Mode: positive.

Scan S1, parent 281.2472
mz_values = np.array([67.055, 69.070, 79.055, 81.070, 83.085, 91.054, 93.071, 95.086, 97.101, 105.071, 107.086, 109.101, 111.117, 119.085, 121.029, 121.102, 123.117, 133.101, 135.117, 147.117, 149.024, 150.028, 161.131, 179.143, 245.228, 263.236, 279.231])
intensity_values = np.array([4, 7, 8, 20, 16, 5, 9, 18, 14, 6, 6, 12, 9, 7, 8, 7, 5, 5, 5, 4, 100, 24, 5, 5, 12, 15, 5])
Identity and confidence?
The ion is C18H33O2+. Much of the strong signal is not assigned to this ion. Retention 12.5 min.

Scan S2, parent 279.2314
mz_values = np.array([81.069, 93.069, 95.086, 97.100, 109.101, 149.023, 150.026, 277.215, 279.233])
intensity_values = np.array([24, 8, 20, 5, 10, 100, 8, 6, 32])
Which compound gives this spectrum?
The ion is C18H31O2+. Much of the strong signal is not assigned to this ion. Retention 12.7 min.

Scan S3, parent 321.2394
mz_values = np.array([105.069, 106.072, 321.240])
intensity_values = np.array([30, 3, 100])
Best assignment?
Ion C18H34NaO3+, likely [M+Na]+ of C18H34O3; structure open. This ion alone may not settle the call. Retention 13.4 min.
Peak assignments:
321.240 C18H34NaO3+ precursor
105.069 C8H9+

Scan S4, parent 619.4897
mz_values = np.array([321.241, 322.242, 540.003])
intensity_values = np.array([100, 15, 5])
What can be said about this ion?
Best ion formula, uncertain: C36H68NaO6+. Retention 13.7 min.

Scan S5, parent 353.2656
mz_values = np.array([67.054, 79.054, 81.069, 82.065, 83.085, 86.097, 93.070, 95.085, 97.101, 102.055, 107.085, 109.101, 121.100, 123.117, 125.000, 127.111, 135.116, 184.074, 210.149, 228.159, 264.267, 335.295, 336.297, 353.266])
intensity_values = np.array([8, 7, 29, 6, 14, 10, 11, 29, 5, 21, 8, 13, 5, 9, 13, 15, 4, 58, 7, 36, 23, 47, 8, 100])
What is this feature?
Low-mass fragments fit 135.116 C10H15+, 123.117 C9H15+, 121.100 C9H13+, 109.101 C8H13+, 107.085 C8H11+, 102.055 C4H8NO2+, 97.101 C7H13+, 95.085 C7H11+, 93.070 C7H9+, 83.085 C6H11+, 82.065 C5H8N+, 81.069 C6H9+, 79.054 C6H7+, 67.054 C5H7+. No confident formula. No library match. Retention 14.5 min.

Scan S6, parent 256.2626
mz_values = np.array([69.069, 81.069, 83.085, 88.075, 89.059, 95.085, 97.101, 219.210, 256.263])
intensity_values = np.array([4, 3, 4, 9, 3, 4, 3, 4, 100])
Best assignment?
Likely Palmitamide, CCCCCCCCCCCCCCCC(N)=O or a close isomer (C16H33NO, [M+H]+). Retention 14.6 min.
Ranked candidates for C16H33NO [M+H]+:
Palmitamide, CCCCCCCCCCCCCCCC(N)=O, p=74%
other, p=26%
Peak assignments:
256.263 C16H34NO+ precursor
97.101 C7H13+
95.085 C7H11+
88.075 C4H10NO+
83.085 C6H11+
81.069 C6H9+
69.069 C5H9+

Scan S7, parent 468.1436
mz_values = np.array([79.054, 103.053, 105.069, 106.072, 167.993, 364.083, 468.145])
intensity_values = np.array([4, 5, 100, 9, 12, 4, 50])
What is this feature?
Best ion formula, uncertain: C29H26NOS2+. Retention 15.4 min.
Peak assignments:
468.145 C29H26NOS2+ precursor
167.993 C7H6NS2+
105.069 C8H9+
103.053 C8H7+

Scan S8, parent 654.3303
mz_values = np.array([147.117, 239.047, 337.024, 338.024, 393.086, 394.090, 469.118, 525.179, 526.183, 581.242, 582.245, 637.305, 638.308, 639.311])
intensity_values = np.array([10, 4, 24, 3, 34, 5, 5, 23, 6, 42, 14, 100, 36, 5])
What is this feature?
Best ion formula, uncertain: C33H54NO8P2+. This ion alone may not settle the call. Retention 15.7 min.
Peak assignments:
637.305 C33H51O8P2+ (loss of NH3)
581.242 C29H43O8P2+ (loss of C4H11N)
525.179 C25H35O8P2+
469.118 C21H27O8P2+
393.086 C15H23O8P2+
239.047 C11H12O4P+
147.117 C11H15+

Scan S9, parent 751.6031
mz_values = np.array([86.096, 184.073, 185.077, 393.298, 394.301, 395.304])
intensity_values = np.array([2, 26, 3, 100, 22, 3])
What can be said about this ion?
Tentative formulas, best first: C40H83N2O10+ (100% of fragment height). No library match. Retention 16.3 min.

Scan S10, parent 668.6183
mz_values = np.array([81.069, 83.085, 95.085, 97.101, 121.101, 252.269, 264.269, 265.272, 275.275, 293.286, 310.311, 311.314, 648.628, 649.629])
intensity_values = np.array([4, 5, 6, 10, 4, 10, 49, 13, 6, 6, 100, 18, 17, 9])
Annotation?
Best ion formula, uncertain: C41H82NO5+. Retention 16.3 min.
Peak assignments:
310.311 C20H40NO+
264.269 C18H34N+
252.269 C17H34N+
121.101 C9H13+
97.101 C7H13+
95.085 C7H11+
83.085 C6H11+

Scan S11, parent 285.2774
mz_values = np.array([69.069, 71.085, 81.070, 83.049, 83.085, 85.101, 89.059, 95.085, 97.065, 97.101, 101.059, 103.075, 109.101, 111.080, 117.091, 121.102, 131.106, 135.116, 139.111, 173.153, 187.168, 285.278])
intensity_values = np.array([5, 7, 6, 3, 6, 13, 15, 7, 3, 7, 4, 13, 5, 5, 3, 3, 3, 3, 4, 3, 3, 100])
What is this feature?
Tentatively stearic acid, CCCCCCCCCCCCCCCCCC(=O)O or a related isomer (C18H36O2, [M+H]+). Likely class: Fatty Acyls. Retention 17.2 min.
Ranked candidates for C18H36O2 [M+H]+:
stearic acid, CCCCCCCCCCCCCCCCCC(=O)O, p=55%
7,15-dimethylhexadecanoic acid, CC(C)CCCCCCCC(C)CCCCCC(=O)O, p=3%
10,15-dimethylhexadecanoic acid, CC(C)CCCCC(C)CCCCCCCCC(=O)O, p=3%
other, p=39%
Peak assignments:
285.278 C18H37O2+ precursor
187.168 C11H23O2+ (loss of C7H14)
173.153 C10H21O2+
139.111 C9H15O+
135.116 C10H15+
131.106 C7H15O2+
121.102 C9H13+
117.091 C6H13O2+
111.080 C7H11O+
109.101 C8H13+
103.075 C5H11O2+
101.059 C5H9O2+
97.101 C7H13+
97.065 C6H9O+
95.085 C7H11+
85.101 C6H13+
83.085 C6H11+
83.049 C5H7O+
81.070 C6H9+
71.085 C5H11+
69.069 C5H9+

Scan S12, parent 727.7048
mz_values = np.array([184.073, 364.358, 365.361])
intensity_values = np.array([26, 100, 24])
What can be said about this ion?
Ion C48H91N2O2+, likely [2M+H]+ of C24H45NO; structure open. This ion alone may not settle the call. Retention 17.6 min.
Peak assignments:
364.358 C24H46NO+

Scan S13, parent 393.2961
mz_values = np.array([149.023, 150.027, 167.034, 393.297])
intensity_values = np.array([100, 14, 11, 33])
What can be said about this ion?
Ion C22H42NaO4+, likely [M+Na]+ of C22H42O4; structure open. Retention 17.7 min.

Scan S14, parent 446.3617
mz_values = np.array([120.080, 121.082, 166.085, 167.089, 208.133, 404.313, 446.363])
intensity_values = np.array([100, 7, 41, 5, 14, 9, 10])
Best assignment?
Tentatively 2-(nonadecanoylamino)-3-phenylpropanoic acid, CCCCCCCCCCCCCCCCCCC(=O)NC(Cc1ccccc1)C(=O)O or a related isomer (C28H47NO3, [M+H]+). This structure is predicted, not taken from a compound database. Likely class: Carboxylic acids and derivatives. Retention 17.9 min.
Ranked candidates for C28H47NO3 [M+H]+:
2-(nonadecanoylamino)-3-phenylpropanoic acid, CCCCCCCCCCCCCCCCCCC(=O)NC(Cc1ccccc1)C(=O)O (in silico), p=76%
other, p=24%
Peak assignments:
446.363 C28H48NO3+ precursor
404.313 C25H42NO3+ (loss of C3H6)
208.133 C12H18NO2+
166.085 C9H12NO2+
120.080 C8H10N+

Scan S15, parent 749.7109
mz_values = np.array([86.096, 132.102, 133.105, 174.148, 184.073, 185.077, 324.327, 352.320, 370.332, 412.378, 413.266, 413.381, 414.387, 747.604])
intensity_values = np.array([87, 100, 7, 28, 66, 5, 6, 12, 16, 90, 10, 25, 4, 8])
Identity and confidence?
Tentative formulas, best first: C47H93N2O4+ (75% of fragment height). The first would be C47H92N2O4 as [M+H]+. If C47H93N2O4+: peaks explained: 412.378 C25H50NO3+, 370.332 C22H44NO3+, 352.320 C22H42NO2+, 324.327 C21H42NO+, 174.148 C9H20NO2+, 132.102 C6H14NO2+, 86.096 C5H12N+. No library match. Retention 18.0 min.

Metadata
Study organism: Burkholderia cenocepacia
MS platform: impact II
Preparation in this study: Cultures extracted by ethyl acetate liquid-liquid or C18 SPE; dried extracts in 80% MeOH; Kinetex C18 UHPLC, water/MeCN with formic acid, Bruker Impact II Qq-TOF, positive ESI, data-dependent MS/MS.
Project: Burkholderia trimethoprim SCFM2vsLB
Keywords: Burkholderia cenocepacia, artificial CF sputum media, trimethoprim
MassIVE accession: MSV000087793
